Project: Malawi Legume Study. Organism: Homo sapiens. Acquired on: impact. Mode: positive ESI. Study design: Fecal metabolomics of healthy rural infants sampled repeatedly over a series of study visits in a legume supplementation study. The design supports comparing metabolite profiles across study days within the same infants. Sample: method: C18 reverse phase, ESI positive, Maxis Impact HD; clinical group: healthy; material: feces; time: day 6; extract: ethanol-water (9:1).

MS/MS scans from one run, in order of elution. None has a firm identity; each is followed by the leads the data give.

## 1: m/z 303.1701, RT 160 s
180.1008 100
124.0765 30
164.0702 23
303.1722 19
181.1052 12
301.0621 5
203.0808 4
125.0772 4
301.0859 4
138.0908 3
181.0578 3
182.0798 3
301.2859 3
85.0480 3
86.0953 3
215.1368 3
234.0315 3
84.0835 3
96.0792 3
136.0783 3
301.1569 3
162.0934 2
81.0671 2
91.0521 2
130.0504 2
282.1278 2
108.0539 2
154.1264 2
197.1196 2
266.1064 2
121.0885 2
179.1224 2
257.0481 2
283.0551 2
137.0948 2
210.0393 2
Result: Ion formula probably C17H23N2O3+. This scan alone may not settle the call.

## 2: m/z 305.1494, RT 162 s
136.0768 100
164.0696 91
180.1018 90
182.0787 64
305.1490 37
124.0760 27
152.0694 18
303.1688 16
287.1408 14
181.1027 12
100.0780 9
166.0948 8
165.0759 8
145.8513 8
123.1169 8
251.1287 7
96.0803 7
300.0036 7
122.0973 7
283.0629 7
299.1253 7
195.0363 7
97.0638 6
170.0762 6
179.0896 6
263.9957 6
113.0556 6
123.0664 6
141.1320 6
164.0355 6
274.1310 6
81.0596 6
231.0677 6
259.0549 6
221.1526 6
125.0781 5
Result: Ion formula probably C16H21N2O4+. This ion alone may not settle the call.

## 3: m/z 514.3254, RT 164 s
187.1068 100
514.3222 35 C24H44N5O7+ (precursor)
86.0969 29 C5H12N+
300.1863 16
215.1397 9 C10H19N2O3+
197.1274 8
310.2131 6 C16H28N3O3+
206.9898 5
328.2297 5
211.1456 5
311.1656 5
153.1913 4
504.2182 4
188.1158 4
432.8850 4
89.1059 4
384.1264 4
472.0619 4
512.2205 4
167.0718 3
414.4431 3
287.6877 3
373.2284 3
226.0903 3
327.1514 3
357.0380 3
433.1280 3
481.0897 3
173.1138 3
297.9747 3
349.1061 3
399.4795 3
402.4373 3
441.3799 3
137.0627 3
208.0973 3
Result: Ion C24H44N5O7+, likely [M+H]+ of C24H43N5O7; structure open. This scan alone may not settle the call. Estimated probability 0.72.

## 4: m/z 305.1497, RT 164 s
164.0699 100 C9H10NO2+
184.0973 68 C9H14NO3+
136.0768 68
180.1019 66 C10H14NO2+
122.0610 51 C7H8NO+
166.0870 45 C9H12NO2+
182.0812 41 C9H12NO3+
124.0730 36
123.0658 18
165.0795 16 C9H11NO2+•
181.1065 15
138.0919 15 C8H12NO+
305.1457 14
137.0604 14 C8H9O2+
303.1713 12
287.1393 10 C16H19N2O3+
163.9931 9
287.1127 8
152.0699 8 C8H10NO2+
120.0773 7
185.0981 6
265.0403 5
278.0157 5
259.0672 5
140.1052 5
152.0896 5
258.9053 5
257.2726 5
140.0687 4
193.0277 4
232.1032 4
193.0472 4
280.0536 4
139.1038 4
155.0729 4
170.0818 4 C8H12NO3+
Result: Ion formula probably C16H21N2O4+. Estimated probability 0.63.

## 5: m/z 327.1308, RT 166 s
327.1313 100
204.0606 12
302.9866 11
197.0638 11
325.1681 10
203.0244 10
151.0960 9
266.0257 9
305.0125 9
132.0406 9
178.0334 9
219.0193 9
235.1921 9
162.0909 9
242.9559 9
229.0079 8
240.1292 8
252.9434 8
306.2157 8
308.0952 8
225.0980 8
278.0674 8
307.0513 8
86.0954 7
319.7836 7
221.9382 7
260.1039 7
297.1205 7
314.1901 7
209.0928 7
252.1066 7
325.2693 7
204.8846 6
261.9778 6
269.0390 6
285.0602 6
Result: The ion is C16H20N2NaO4+. This ion alone may not settle the call.

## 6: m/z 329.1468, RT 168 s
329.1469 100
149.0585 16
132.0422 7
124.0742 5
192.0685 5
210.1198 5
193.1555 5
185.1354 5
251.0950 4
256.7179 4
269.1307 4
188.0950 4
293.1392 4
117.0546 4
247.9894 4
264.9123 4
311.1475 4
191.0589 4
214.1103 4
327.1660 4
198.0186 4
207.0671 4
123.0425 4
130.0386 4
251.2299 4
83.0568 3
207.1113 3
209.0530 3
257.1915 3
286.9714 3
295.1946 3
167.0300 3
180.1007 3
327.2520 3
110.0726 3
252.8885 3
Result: Ion formula probably C16H22N2NaO4+. This ion alone may not settle the call.

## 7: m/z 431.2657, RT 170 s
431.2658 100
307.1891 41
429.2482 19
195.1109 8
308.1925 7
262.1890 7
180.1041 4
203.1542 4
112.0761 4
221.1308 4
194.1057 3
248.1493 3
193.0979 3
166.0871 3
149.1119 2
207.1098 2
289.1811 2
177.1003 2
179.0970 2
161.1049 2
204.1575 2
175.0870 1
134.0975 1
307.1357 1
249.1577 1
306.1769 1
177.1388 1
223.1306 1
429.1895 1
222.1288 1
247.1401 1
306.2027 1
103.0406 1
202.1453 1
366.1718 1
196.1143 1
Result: By mass alone: 166.0871 C9H12NO2+, 112.0761 C6H10NO+.

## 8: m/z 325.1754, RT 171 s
124.0748 100 C7H10NO+
184.0959 51 C9H14NO3+
182.0811 38 C9H12NO3+
166.0869 38 C9H12NO2+
164.0729 19
309.1001 16
138.0916 14 C8H12NO+
325.1729 13 C16H25N2O5+ (precursor)
294.0765 12
307.1590 10
308.1497 10 C16H22NO5+
205.0690 8
317.6906 6
125.0772 6
290.1420 6
303.1820 6
291.0908 6
238.0437 5
281.0678 5
229.1399 5
266.0779 5
277.1542 5 C15H21N2O3+
79.0537 5 C6H7+
131.1184 5 C6H15N2O+
173.0868 5
228.0186 5
306.2159 5
131.0532 4
313.2007 4
170.0801 4
203.0669 4
228.1370 4
261.1737 4
317.0922 4
153.0754 4
267.0775 4
Result: Ion formula probably C16H25N2O5+. This ion alone may not settle the call. Estimated probability 0.72.

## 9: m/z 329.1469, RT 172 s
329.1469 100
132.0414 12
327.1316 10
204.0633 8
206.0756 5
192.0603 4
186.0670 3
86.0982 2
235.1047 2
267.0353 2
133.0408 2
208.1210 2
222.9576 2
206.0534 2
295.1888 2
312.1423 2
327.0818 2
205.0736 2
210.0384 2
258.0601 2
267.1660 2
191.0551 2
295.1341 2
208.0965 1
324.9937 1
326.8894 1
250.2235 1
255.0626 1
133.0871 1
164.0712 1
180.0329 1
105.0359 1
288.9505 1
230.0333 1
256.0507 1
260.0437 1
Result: Ion formula probably C16H22N2NaO4+. This ion alone may not settle the call.

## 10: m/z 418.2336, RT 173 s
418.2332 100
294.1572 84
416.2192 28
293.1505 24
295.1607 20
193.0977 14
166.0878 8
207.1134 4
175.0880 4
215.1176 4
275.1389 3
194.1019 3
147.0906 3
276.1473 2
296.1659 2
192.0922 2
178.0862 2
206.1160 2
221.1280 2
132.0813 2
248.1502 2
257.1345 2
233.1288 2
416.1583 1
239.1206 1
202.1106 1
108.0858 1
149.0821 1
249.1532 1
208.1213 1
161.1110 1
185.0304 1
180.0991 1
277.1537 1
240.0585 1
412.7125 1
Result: Ion formula probably C23H28N7O+. This scan alone may not settle the call.

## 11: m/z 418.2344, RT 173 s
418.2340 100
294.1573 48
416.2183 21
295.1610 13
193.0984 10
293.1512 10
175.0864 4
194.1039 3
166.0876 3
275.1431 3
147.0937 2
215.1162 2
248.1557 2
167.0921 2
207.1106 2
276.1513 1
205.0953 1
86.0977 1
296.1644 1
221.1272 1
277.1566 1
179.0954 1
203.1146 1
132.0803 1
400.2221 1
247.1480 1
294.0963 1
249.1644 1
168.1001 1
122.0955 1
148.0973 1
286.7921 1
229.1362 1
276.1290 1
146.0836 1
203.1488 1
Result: Ion formula probably C23H28N7O+. This scan alone may not settle the call.

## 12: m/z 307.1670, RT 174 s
124.0757 100 C7H10NO+
164.0706 60 C9H10NO2+
184.0968 38 C9H14NO3+
182.0821 33 C9H12NO3+
166.0869 33 C9H12NO2+
136.0766 23 C8H10NO+
138.0920 16 C8H12NO+
125.0783 7
307.1654 7 C16H23N2O4+ (precursor)
183.0861 6
126.0905 6 C7H12NO+
185.0976 6
165.0734 5
167.0914 4
289.1535 3
170.0813 2
96.0812 2
182.0538 2
152.0732 2
123.0806 1
122.0589 1
Result: Ion formula probably C16H23N2O4+. This scan alone may not settle the call. Estimated probability 0.80.

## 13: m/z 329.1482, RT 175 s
329.1461 100 C16H22N2NaO4+ (precursor)
132.0422 15 C6H7NNaO+
205.0695 7
204.0641 7 C9H11NNaO3+
206.0752 3
191.0588 2
149.0612 2
180.1046 2
124.0774 2
146.0566 2
206.2424 2
147.0630 2
312.9806 1
194.1004 1
210.0500 1
320.1508 1
136.0728 1 C6H11NNaO+
122.0409 1
150.0369 1
197.0755 1
151.1371 1
242.0778 1 C12H13NNaO3+
229.9543 1
313.1257 1
314.1457 1
132.1059 1
157.1628 1
164.0419 1
225.1582 1
87.1012 1
133.0524 1
140.0761 1
201.0623 1
280.1064 1
225.0050 1
230.0847 1
Result: Ion formula probably C16H22N2NaO4+. Estimated probability 0.57.

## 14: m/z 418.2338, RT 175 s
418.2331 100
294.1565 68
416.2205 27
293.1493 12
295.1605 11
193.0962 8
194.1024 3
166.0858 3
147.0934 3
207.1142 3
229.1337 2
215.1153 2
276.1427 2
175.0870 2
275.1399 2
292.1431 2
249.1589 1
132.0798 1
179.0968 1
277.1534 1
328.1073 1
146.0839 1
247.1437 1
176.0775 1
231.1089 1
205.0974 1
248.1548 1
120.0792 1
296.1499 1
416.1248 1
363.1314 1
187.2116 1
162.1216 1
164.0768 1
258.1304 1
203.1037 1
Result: Ion formula probably C23H28N7O+. This scan alone may not settle the call.

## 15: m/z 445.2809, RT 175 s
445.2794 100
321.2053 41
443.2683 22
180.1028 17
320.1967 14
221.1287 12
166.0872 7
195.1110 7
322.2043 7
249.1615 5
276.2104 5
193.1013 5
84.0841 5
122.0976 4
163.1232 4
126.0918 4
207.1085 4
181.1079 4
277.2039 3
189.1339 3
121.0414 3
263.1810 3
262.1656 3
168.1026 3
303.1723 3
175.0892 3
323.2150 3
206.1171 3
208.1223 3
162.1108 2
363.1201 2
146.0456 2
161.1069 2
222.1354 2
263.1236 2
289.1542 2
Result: By mass alone: 168.1026 C9H14NO2+, 163.1232 C10H15N2+, 161.1069 C10H13N2+, 126.0918 C7H12NO+.
